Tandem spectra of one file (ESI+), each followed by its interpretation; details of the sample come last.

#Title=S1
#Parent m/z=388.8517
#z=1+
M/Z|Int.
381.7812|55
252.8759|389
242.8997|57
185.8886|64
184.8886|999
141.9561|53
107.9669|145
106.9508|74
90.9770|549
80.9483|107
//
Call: Reads as inorganic or metal-containing ion. Estimated probability 0.80. It comes off at 414 s.

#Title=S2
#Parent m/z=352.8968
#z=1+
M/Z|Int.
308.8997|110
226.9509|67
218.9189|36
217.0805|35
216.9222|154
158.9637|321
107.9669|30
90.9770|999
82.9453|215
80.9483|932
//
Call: Reads as inorganic or metal-containing ion. Estimated probability 0.80. It comes off at 415 s.

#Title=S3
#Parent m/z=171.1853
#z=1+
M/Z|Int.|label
149.9400|165|
131.9297|91|
130.0609|88|
128.1432|160|C8H18N+ loss of C2H5N
101.1156|70|
100.1123|999|C6H14N+ loss of C4H9N
90.9036|60|
89.0714|100|
72.0813|54|C4H10N+ loss of C6H13N
72.0449|79|
//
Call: Likely formula C10H22N2 ([M+H]+, ion C10H23N2+). Estimated probability 0.89. It comes off at 415 s.

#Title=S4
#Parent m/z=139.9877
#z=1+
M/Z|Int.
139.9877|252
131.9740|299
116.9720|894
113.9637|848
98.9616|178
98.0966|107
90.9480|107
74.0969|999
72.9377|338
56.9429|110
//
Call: Reads as inorganic or metal-containing ion. Estimated probability 0.80. It comes off at 416 s.

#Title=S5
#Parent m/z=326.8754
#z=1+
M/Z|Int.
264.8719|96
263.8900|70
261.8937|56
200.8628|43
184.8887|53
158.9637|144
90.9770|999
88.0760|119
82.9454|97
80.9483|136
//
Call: Reads as inorganic or metal-containing ion. Estimated probability 0.80. It comes off at 417 s.

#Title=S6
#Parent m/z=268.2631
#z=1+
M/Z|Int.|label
268.2629|999|C17H34NO+ precursor
226.2527|273|C15H32N+ loss of C2H2O
158.9639|268|
97.1014|229|C7H13+
90.9770|836|
83.0859|304|C6H11+
80.9483|227|
69.0704|253|C5H9+
60.0450|251|C2H6NO+
57.0706|211|C4H9+
//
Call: Ion formula probably C17H34NO+. Estimated probability 0.80. It comes off at 419 s.
Chance of each structure for C17H33NO [M+H]+: N-[(E)-pentadec-2-enyl]acetamide, CCCCCCCCCCCCC=CCNC(C)=O: 0.37; something else: 0.63

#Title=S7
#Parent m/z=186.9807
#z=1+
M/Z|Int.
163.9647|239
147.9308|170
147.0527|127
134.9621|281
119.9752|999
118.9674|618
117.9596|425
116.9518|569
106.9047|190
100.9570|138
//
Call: Reads as inorganic or metal-containing ion. Estimated probability 0.80. It comes off at 420 s.

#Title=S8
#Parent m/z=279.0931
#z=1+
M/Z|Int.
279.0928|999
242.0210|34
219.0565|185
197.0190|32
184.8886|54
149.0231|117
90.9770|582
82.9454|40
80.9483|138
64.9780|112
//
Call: Ion formula probably C18H16OP+. A better scan would help confirm this. Much of the strong signal is not assigned to this ion. It comes off at 422 s.

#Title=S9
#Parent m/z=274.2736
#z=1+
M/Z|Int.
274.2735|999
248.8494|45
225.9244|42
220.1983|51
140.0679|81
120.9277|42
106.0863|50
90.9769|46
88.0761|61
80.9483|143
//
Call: Ion formula probably C16H36NO2+. It comes off at 423 s.

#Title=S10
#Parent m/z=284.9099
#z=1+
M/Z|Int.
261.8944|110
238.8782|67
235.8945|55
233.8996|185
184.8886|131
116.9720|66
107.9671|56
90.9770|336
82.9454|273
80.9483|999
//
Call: Reads as inorganic or metal-containing ion. Estimated probability 0.80. It comes off at 423 s.

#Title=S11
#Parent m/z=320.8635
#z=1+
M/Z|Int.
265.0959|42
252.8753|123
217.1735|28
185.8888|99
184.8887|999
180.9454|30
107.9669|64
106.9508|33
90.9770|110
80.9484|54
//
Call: Reads as inorganic or metal-containing ion. Estimated probability 0.80. It comes off at 424 s.

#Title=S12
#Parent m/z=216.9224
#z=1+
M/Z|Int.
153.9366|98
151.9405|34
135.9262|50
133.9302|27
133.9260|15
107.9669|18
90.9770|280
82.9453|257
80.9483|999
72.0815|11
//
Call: Probably not a sample metabolite as such: salt cluster ion, C2O2ClF3Na3+. Estimated probability 0.97. It comes off at 425 s.

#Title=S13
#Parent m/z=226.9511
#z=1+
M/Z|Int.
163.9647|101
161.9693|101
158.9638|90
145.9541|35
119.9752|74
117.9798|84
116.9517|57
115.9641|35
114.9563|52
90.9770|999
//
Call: Reads as inorganic or metal-containing ion. Estimated probability 0.80. It comes off at 427 s.

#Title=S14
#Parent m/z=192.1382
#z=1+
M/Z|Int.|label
192.1380|971|C12H18NO+ precursor
176.0818|162|
149.0594|202|
135.0439|531|
133.0646|98|C9H9O+ loss of C3H9N
124.0867|90|
120.0525|115|
119.0491|999|C8H7O+ (piece *C(=O)c1cccc(C)c1)
72.0451|89|C3H6NO+
58.0658|155|C3H8N+
//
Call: [M+H]+ of C12H17NO, probably DEET, CCN(CC)C(=O)c1cccc(C)c1. A better scan would help confirm this. Estimated probability 0.81. It comes off at 427 s.
Chance of each structure for C12H17NO [M+H]+: DEET, CCN(CC)C(=O)c1cccc(C)c1: 0.81; N,N-diethyl-4-methylbenzamide, CCN(CC)C(=O)c1ccc(C)cc1: 0.04; something else: 0.15

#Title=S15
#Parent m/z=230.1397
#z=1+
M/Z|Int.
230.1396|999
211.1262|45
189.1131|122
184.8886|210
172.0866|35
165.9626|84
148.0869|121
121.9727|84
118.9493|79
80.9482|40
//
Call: Ion formula probably C12H16N5+. This spectrum alone may not be enough to confirm it. It comes off at 427 s.

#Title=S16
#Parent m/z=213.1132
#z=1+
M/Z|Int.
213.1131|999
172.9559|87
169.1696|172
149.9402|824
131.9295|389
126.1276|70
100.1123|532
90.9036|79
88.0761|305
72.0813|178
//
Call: Reads as inorganic or metal-containing ion. A better scan would help confirm this. Estimated probability 0.78. It comes off at 430 s.

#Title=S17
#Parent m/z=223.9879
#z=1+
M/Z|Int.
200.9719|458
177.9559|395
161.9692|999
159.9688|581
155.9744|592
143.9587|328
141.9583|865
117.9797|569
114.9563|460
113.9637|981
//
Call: Reads as inorganic or metal-containing ion. Estimated probability 0.80. It comes off at 431 s.

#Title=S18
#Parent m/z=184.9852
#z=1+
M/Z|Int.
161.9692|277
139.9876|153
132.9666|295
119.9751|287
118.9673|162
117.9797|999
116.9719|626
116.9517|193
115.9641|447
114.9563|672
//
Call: Reads as inorganic or metal-containing ion. A better scan would help confirm this. Estimated probability 0.78. It comes off at 431 s.

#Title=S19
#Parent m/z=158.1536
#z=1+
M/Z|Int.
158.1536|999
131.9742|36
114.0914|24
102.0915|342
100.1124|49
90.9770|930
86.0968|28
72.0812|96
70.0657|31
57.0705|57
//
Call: Likely formula C9H19NO ([M+H]+, ion C9H20NO+). It comes off at 431 s.

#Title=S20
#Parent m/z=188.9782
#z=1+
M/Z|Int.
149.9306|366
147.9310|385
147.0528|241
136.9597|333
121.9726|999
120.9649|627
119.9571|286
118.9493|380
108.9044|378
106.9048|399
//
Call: Reads as inorganic or metal-containing ion. Estimated probability 0.80. It comes off at 435 s.

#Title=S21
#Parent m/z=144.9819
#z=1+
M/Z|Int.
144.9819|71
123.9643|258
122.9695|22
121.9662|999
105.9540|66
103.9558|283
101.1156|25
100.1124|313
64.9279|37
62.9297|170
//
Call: Reads as inorganic or metal-containing ion. Estimated probability 0.80. It comes off at 436 s.

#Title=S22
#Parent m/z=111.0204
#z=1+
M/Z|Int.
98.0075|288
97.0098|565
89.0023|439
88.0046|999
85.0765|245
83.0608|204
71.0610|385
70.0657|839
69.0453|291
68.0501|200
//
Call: Not annotated. It comes off at 436 s.

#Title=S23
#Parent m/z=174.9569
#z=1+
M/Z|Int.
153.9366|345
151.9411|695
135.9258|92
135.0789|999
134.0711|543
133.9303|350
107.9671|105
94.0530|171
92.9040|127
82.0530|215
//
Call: Reads as inorganic or metal-containing ion. A better scan would help confirm this. Estimated probability 0.78. It comes off at 439 s.

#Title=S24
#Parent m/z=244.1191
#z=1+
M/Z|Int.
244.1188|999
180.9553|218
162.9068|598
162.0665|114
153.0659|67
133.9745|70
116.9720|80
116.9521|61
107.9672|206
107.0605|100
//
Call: Small ions: 107.0605 C6H7N2+. It comes off at 440 s.

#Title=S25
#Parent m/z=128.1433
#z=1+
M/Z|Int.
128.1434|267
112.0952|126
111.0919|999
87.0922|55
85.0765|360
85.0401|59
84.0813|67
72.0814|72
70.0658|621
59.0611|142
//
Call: Likely formula C8H17N ([M+H]+, ion C8H18N+). Much of the strong signal is not assigned to this ion. It comes off at 442 s.

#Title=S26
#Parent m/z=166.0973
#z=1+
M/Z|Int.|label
166.0973|343|C8H12N3O+ precursor
150.1024|119|
149.0708|84|C8H9N2O+ loss of NH3
125.0821|506|
125.0710|142|C6H9N2O+ loss of C2H3N
124.0869|999|C6H10N3+ loss of C2H2O
111.0918|65|C6H11N2+ loss of C2HNO
109.0762|88|C6H9N2+ loss of C2H3NO
83.0608|86|C4H7N2+ loss of C4H5NO
59.0611|73|C2H7N2+
//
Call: Likely formula C8H11N3O ([M+H]+, ion C8H12N3O+). Estimated probability 0.87. It comes off at 443 s.
Chance of each structure for C8H11N3O [M+H]+: N-(2,5-dimethylpyrimidin-4-yl)acetamide, CC(=O)Nc1nc(C)ncc1C (in silico): 0.09; CC(=O)Nc1cnc(C)nc1C (in silico): 0.04; CC(=O)Nc1nc(C)cnc1C (in silico): 0.04; something else: 0.83

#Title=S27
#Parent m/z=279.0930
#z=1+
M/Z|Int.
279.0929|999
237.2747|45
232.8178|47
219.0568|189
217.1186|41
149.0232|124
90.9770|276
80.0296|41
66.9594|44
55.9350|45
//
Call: Composition C18H16OP+; not identified further. It comes off at 443 s.

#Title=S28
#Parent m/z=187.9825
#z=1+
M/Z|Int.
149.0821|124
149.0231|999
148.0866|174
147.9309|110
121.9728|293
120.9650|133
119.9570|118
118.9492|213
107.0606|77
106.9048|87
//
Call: Reads as inorganic or metal-containing ion. A better scan would help confirm this. Estimated probability 0.78. It comes off at 445 s.

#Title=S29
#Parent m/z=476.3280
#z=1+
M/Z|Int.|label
460.3054|59|
459.3016|128|C28H44O3P+ loss of NH3
404.2424|129|
403.2389|432|C24H36O3P+ loss of C4H11N
348.1796|263|
347.1763|999|C20H28O3P+
292.1171|76|
291.1137|642|C16H20O3P+
235.0513|311|C12H12O3P+
57.0705|84|C4H9+
//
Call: Tentatively bis(2,4-ditert-butylphenyl) hydrogen phosphite, CC(C)(C)c1ccc(OP(O)Oc2ccc(C(C)(C)C)cc2C(C)(C)C)c(C(C)(C)C)c1 (C28H43O3P, [M+NH4]+). Class: Benzene and substituted derivatives. Estimated probability 0.59. It comes off at 449 s.
Chance of each structure for C28H43O3P [M+NH4]+: bis(2,4-ditert-butylphenyl) hydrogen phosphite, CC(C)(C)c1ccc(OP(O)Oc2ccc(C(C)(C)C)cc2C(C)(C)C)c(C(C)(C)C)c1: 0.59; something else: 0.41

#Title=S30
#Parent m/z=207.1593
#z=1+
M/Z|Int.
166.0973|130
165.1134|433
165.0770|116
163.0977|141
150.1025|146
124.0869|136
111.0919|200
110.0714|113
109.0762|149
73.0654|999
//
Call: Ion formula probably C10H23O4+. A better scan would help confirm this. It comes off at 451 s.

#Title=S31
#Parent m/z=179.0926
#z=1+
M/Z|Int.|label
179.0923|192|C8H11N4O+ precursor
139.9878|339|
139.0977|210|
138.1025|215|
137.0820|999|C6H9N4+ loss of C2H2O
136.0868|207|C7H10N3+ loss of HNCO
116.9720|728|
111.9685|353|
97.0763|171|C5H9N2+ loss of C3H2N2O
95.0606|306|C5H7N2+ loss of C3H4N2O
//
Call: Likely formula C8H10N4O ([M+H]+, ion C8H11N4O+). A better scan would help confirm this. Estimated probability 0.79. It comes off at 451 s.

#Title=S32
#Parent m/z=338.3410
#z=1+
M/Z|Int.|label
338.3409|999|C22H44NO+ precursor
321.3146|349|C22H41O+ loss of NH3
109.1013|334|C8H13+
97.1016|761|C7H13+
95.0859|601|C7H11+
83.0861|607|C6H11+
81.0704|624|C6H9+
71.0861|499|C5H11+
69.0705|721|C5H9+
57.0706|521|C4H9+
//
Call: A weak lead: FA 22:1 amide, C22H43NO, [M+H]+. Estimated probability 0.58. It comes off at 452 s.

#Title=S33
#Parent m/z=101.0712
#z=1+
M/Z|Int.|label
101.0712|105|C4H9N2O+ precursor
84.0812|46|
84.0449|17|
74.0970|54|
72.0813|27|
60.0644|27|
60.0451|124|C2H6NO+ loss of C2H3N
59.0611|999|C2H7N2+ loss of C2H2O
58.0658|87|C3H8N+ loss of HNCO
56.0502|65|C3H6N+ loss of CH3NO
//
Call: Likely formula C4H8N2O ([M+H]+, ion C4H9N2O+). Estimated probability 0.81. It comes off at 452 s.

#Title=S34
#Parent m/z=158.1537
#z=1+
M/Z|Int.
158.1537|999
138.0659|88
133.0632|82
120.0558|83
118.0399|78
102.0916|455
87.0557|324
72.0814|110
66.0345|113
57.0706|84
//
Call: Likely formula C9H19NO ([M+H]+, ion C9H20NO+). It comes off at 453 s.

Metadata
Acquired on: Q Exactive
Sample: run type: blank
Study: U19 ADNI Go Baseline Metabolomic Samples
Keywords: plasma
